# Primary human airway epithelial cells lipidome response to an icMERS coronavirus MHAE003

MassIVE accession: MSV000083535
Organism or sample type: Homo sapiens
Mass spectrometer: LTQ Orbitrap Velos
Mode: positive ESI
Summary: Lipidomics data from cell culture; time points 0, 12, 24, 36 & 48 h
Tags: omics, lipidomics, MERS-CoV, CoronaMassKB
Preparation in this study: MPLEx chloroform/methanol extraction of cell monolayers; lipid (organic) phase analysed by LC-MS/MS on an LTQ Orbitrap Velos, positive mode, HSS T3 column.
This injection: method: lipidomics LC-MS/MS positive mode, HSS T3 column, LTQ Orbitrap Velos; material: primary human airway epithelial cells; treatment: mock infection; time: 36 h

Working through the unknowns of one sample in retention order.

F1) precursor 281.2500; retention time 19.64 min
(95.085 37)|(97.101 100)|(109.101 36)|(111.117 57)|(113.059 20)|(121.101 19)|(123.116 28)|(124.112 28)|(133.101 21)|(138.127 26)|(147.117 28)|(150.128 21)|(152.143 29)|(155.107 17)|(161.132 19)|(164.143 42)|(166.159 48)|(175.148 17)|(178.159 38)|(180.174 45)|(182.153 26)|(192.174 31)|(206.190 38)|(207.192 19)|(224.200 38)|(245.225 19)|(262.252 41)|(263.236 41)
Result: No confident formula. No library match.

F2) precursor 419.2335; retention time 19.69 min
(109.101 2)|(123.080 2)|(123.117 2)|(251.046 31) [C12H12O4P+]|(265.252 2)|(307.108 100) [C16H20O4P+]|(363.171 88) [C20H28O4P+ (C4H8 lost)]|(401.328 1)
Result: [M+H]+ of C24H35O4P; a weak lead is CC(C)(C)c1ccc(OP(=O)(O)Oc2ccccc2C(C)(C)C)c(C(C)(C)C)c1 or something close to it. Class: Organic phosphoric acids and derivatives.
Structure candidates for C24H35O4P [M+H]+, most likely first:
CC(C)(C)c1ccc(OP(=O)(O)Oc2ccccc2C(C)(C)C)c(C(C)(C)C)c1 (0.11)
CC(C)(C)c1ccc(OP(=O)(O)Oc2ccc(C(C)(C)C)cc2C(C)(C)C)cc1 (in silico) (0.05)
none of these (0.84)

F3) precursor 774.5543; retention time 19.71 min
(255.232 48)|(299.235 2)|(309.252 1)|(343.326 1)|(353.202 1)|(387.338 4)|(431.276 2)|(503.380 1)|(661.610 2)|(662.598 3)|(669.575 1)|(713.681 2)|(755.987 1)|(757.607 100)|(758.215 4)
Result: Composition C38H80NO14+; not identified further. This scan alone may not settle the call. Some main peaks are unassigned, so the spectrum may be mixed.

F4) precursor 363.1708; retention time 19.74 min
(251.046 100) [C12H12O4P+]|(307.108 100) [C16H20O4P+ (C4H8 lost)]|(363.171 29) [precursor]
Result: Tentative composition C20H28O4P+. Class: Organic phosphoric acids and derivatives.
Structure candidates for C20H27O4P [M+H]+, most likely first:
bis(4-tert-butylphenyl) hydrogen phosphate, CC(C)(C)c1ccc(OP(=O)(O)Oc2ccc(C(C)(C)C)cc2)cc1 (0.23)
bis(2-tert-butylphenyl) hydrogen phosphate, CC(C)(C)c1ccccc1OP(=O)(O)Oc1ccccc1C(C)(C)C (0.08)
none of these (0.69)

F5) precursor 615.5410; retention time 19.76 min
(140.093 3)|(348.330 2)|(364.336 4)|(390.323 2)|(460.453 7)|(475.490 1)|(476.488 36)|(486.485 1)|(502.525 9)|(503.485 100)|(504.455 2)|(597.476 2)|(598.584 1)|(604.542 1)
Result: Likely inorganic or metal-containing ion. This scan alone may not settle the call.

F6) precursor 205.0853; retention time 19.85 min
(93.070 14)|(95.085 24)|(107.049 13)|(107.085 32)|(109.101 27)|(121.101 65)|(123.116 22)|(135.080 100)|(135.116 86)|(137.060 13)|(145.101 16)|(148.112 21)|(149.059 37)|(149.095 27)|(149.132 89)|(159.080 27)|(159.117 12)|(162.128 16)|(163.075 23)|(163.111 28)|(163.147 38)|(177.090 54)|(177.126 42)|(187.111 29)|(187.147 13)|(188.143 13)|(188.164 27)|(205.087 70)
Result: Composition C12H13O3+; not identified further.

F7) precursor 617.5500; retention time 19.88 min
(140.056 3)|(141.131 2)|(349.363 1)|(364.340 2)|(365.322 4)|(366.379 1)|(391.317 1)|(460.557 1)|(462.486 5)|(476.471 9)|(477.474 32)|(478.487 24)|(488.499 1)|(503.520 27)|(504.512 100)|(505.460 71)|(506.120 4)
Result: Likely inorganic or metal-containing ion. This scan alone may not settle the call.

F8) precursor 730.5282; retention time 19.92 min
(133.086 10) [C6H13O3+]|(140.143 1)|(177.112 2)|(184.073 2)|(255.231 100) [C16H31O2+]
Result: Likely CCCCCCCCCCCCCC(=O)OCCOCCOCCOCCOCCOCCOCCOCCOCCOCCOCCO or a close isomer (C36H72O13, [M+NH4]+). Class: Fatty Acyls.
Structure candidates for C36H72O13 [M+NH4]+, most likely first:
CCCCCCCCCCCCCC(=O)OCCOCCOCCOCCOCCOCCOCCOCCOCCOCCOCCO (0.76)
none of these (0.24)

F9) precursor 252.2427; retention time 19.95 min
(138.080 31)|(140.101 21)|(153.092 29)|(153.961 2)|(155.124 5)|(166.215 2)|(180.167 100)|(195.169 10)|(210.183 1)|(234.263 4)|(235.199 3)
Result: Composition C15H30N3+; not identified further. This scan alone may not settle the call. Some main peaks are unassigned, so the spectrum may be mixed.

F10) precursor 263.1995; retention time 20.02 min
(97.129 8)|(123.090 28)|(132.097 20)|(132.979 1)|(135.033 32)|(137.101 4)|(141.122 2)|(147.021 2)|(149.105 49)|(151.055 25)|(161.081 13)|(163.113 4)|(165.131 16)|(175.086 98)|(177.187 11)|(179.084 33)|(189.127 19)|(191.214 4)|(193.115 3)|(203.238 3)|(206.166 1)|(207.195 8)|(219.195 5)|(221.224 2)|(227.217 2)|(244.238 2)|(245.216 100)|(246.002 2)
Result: Composition C17H27O2+; not identified further. This scan alone may not settle the call. Some main peaks are unassigned, so the spectrum may be mixed.

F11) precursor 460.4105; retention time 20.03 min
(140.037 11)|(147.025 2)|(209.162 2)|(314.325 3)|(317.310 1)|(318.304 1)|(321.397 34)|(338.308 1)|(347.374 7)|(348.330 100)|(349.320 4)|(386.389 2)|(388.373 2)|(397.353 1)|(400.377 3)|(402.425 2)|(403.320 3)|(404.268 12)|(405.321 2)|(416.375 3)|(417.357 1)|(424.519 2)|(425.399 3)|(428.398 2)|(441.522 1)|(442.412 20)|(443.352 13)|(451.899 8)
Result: Tentative composition C30H54NO2+. This scan alone may not settle the call. Some main peaks are unassigned, so the spectrum may be mixed.

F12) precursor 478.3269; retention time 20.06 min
(95.085 2) [C7H11+]|(97.101 1)|(102.128 1) [C6H16N+]|(109.101 1) [C8H13+]|(123.117 1)|(125.000 13) [C2H6O4P+]|(163.015 20) [C5H8O4P+]|(181.025 7) [C5H10O5P+]|(184.073 6) [C5H15NO4P+]|(239.236 1) [C16H31O+]|(283.263 2) [C18H35O2+]|(365.284 1)|(419.255 30) [C21H40O6P+ (C3H9N lost)]|(478.328 100) [precursor]
Result: Probably LPC O-16:2, C24H48NO6P, as [M+H]+.

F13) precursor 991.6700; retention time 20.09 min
(478.373 15)|(496.406 100)|(497.031 5)|(510.453 7)|(599.536 35) [C35H71N2O5+]|(932.754 1)|(973.791 1)
Result: Composition C48H101N2O14P2+; not identified further. This scan alone may not settle the call.

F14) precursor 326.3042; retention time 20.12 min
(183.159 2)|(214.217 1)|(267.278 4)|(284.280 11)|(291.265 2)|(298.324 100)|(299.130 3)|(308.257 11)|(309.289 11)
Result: Composition C20H40NO2+; not identified further. Some main peaks are unassigned, so the spectrum may be mixed.

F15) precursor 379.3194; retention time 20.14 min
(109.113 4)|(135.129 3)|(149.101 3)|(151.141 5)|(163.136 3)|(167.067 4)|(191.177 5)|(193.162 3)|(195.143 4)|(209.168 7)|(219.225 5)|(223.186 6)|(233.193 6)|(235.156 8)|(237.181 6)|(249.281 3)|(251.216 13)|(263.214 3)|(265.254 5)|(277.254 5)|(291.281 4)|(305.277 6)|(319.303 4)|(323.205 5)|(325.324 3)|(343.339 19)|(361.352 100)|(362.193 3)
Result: Composition C24H43O3+; not identified further. This scan alone may not settle the call. Some main peaks are unassigned, so the spectrum may be mixed.
